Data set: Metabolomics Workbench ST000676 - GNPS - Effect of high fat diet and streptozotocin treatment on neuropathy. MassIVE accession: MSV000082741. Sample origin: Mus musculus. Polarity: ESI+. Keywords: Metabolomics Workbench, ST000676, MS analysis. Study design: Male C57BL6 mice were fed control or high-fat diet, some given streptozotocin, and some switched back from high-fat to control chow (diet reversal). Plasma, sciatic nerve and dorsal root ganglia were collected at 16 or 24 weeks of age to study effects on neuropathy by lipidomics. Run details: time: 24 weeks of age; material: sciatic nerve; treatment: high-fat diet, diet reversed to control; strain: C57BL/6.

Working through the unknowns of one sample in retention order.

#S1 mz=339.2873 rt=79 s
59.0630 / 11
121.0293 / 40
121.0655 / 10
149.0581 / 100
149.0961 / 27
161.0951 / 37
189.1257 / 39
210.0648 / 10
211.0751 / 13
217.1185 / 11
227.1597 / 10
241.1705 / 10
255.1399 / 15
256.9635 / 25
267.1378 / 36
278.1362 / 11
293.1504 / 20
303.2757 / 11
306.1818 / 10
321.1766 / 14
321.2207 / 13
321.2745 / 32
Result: Low-mass fragments fit 121.0655 C8H9O+.

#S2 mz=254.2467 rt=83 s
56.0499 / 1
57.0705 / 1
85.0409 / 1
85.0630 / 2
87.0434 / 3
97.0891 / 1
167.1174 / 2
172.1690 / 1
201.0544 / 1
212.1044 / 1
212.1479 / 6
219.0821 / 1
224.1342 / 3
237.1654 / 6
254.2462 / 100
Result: Best ion formula, uncertain: C16H32NO+. A better scan would help confirm this.

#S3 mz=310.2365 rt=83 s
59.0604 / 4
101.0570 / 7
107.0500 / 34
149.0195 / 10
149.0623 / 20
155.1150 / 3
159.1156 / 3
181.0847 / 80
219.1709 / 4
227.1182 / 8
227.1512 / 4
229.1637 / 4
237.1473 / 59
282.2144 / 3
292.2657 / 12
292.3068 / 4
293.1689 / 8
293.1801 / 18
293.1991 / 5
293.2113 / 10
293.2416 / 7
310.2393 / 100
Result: Best ion formula, uncertain: C18H32NO3+.

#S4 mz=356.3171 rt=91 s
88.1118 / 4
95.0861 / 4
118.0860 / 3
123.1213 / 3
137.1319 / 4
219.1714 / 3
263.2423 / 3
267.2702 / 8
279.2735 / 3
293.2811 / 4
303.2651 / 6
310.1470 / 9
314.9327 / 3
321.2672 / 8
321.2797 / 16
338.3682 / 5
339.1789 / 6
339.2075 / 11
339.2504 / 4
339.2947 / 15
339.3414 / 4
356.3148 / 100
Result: Best ion formula, uncertain: C21H42NO3+.

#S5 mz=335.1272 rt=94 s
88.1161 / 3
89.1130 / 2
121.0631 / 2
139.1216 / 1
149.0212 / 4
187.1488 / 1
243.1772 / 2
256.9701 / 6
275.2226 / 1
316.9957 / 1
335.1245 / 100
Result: Best ion formula, uncertain: C19H20NaO4+. Another ion of the same compound would help confirm this.

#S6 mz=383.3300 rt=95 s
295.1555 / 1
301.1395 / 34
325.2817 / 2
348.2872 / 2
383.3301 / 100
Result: Best ion formula, uncertain: C27H43O+. The call may need more than this one scan.

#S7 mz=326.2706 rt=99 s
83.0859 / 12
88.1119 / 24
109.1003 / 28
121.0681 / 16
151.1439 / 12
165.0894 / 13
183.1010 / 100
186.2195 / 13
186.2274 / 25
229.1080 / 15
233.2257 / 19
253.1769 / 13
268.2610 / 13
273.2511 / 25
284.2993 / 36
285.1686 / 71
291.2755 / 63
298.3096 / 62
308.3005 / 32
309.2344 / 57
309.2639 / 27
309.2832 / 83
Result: Best ion formula, uncertain: C19H36NO3+. A better scan would help confirm this.

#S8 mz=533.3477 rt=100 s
59.0634 / 4
59.0739 / 1
119.0820 / 1
254.2808 / 1
254.2924 / 2
255.2551 / 1
373.2248 / 2 <C18H34N2O4P+>
391.2931 / 5
392.2858 / 10
392.3074 / 11
436.3843 / 1 <C30H48N2+•>
451.1666 / 5
472.1641 / 1
489.1487 / 1
489.1862 / 3
516.3022 / 1
533.3476 / 100 <C30H50N2O4P+ (precursor)>
Result: Best ion formula, uncertain: C30H50N2O4P+. Another ion of the same compound would help confirm this. Estimated probability 0.74.

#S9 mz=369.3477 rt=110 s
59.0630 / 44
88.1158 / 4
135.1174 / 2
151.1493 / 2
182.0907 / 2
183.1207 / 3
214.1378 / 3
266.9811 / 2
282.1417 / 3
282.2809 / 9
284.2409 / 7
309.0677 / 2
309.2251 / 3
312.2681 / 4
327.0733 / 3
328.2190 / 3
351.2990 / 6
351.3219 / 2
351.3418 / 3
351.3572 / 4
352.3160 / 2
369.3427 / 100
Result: Low-mass fragments fit 151.1493 C11H19+, 135.1174 C10H15+.

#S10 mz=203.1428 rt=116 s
51.0249 / 2
77.0391 / 2 <C6H5+>
79.0535 / 2 <C6H7+>
81.0709 / 10 <C6H9+>
82.9969 / 4
83.0040 / 1
101.0067 / 3
105.0729 / 2
107.0498 / 32 <C7H7O+ (loss of C7H12)>
120.0562 / 6 <C8H8O+•>
121.0604 / 2
133.0627 / 10
135.0801 / 23 <C9H11O+ (loss of C5H8)>
145.0690 / 3
149.1001 / 1
161.0983 / 3
168.1040 / 3
173.1109 / 5
175.1079 / 3
175.1173 / 1
203.1420 / 100 <C14H19O+ (precursor)>
Result: Composition C14H19O+; not identified further. A better scan would help confirm this. Estimated probability 0.91.
Chance of each structure for C14H20O2 [M+H-H2O]+: 1-(4-ethoxyphenyl)cyclohexan-1-ol, CCOc1ccc(C2(O)CCCCC2)cc1: 22% | something else: 78%

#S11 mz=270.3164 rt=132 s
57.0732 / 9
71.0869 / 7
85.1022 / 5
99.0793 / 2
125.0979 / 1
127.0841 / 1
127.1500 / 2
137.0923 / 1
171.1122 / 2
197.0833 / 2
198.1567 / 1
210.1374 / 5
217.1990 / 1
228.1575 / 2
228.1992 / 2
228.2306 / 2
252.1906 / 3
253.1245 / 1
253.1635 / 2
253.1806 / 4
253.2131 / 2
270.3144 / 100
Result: Best ion formula, uncertain: C18H40N+.

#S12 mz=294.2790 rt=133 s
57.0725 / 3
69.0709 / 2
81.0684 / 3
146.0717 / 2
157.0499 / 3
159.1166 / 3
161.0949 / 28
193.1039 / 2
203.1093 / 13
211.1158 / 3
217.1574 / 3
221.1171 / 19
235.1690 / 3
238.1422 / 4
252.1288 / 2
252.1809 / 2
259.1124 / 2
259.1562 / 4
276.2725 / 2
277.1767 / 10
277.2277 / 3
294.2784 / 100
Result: Best ion formula, uncertain: C19H36NO+.

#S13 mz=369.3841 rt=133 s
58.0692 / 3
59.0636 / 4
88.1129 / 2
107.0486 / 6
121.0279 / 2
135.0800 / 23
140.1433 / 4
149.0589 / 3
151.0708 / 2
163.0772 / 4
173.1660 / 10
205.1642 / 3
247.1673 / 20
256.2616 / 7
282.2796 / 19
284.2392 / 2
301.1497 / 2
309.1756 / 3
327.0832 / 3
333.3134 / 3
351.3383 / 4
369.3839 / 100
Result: Best ion formula, uncertain: C23H49N2O+.

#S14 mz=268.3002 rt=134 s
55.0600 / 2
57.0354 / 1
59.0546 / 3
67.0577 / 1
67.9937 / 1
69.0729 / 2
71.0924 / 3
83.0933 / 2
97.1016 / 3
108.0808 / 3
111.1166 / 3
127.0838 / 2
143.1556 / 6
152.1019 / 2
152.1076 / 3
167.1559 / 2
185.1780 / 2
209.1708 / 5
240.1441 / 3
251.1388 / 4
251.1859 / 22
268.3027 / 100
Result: Low-mass fragments fit 111.1166 C8H15+, 97.1016 C7H13+.

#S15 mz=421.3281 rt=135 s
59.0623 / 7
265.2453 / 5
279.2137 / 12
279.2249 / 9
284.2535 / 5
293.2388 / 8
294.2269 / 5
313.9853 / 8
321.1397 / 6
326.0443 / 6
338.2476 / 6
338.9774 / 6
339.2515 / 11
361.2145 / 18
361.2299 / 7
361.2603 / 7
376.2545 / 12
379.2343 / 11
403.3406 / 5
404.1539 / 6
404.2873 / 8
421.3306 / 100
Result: Not annotated.
